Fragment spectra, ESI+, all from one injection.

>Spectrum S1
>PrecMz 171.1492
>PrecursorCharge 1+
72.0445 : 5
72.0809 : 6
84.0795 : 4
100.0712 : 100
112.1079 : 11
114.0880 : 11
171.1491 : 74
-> Ion formula probably C9H19N2O+. This scan alone may not settle the call. Some main peaks are unassigned, so the spectrum may be mixed. Retention time: 0.7 min.

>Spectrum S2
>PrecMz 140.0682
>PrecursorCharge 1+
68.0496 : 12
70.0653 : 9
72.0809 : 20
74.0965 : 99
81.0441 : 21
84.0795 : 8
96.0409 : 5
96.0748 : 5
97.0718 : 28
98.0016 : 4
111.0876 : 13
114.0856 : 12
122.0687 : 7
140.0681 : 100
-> Low-mass fragments fit 81.0441 C4H5N2+, 72.0809 C4H10N+, 70.0653 C4H8N+, 68.0496 C4H6N+. Retention time: 0.7 min.

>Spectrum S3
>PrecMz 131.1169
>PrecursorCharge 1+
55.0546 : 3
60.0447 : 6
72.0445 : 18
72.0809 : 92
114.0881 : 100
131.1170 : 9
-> Low-mass fragments fit 72.0809 C4H10N+, 72.0445 C3H6NO+. Retention time: 0.7 min.

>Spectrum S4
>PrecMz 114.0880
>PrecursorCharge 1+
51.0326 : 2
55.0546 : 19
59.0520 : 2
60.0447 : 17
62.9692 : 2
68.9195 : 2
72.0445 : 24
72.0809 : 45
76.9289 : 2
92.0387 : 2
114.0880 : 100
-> No confident match or formula. Retention time: 0.7 min.

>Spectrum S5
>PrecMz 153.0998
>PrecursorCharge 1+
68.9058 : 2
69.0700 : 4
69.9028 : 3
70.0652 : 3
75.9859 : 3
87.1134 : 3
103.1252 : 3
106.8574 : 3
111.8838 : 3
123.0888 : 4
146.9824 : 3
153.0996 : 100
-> Ion formula probably C6H14N2NaO+. Another ion of the same compound would help confirm this. Retention time: 0.8 min.

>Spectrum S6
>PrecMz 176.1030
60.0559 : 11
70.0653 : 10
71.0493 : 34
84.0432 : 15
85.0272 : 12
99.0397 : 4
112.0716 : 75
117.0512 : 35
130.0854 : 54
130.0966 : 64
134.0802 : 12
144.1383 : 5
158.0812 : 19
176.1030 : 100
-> Ion formula probably C6H14N3O3+. Retention time: 0.8 min.

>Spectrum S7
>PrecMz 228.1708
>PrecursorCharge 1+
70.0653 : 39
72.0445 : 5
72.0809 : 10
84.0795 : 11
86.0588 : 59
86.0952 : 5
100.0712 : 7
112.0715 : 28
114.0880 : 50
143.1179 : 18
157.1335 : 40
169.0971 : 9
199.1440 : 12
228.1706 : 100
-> Ion formula probably C11H22N3O2+. Retention time: 0.8 min.
Annotated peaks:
  m/z 70.0653 C4H8N+
  m/z 72.0445 C3H6NO+
  m/z 72.0809 C4H10N+
  m/z 84.0795 C5H10N+
  m/z 86.0588 C4H8NO+
  m/z 86.0952 C5H12N+
  m/z 143.1179 C7H15N2O+ (C4H7NO lost)
  m/z 157.1335 C8H17N2O+ (C3H5NO lost)
  m/z 169.0971 C8H13N2O2+ (C3H9N lost)
  m/z 199.1440 C10H19N2O2+ (CH3N lost)
  m/z 228.1706 C11H22N3O2+ precursor

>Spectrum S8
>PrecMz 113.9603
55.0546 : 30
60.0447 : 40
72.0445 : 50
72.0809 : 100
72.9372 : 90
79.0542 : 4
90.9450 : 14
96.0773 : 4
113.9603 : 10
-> Reads as inorganic or metal-containing ion. This scan alone may not settle the call. Retention time: 0.8 min.

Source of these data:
Species: Caenorhabditis elegans
Mass spectrometer: Q Exactive HF
Sample metadata: material: spent medium (exo-metabolome); method: positive ion mode; genotype: cest-33 mutant
Project: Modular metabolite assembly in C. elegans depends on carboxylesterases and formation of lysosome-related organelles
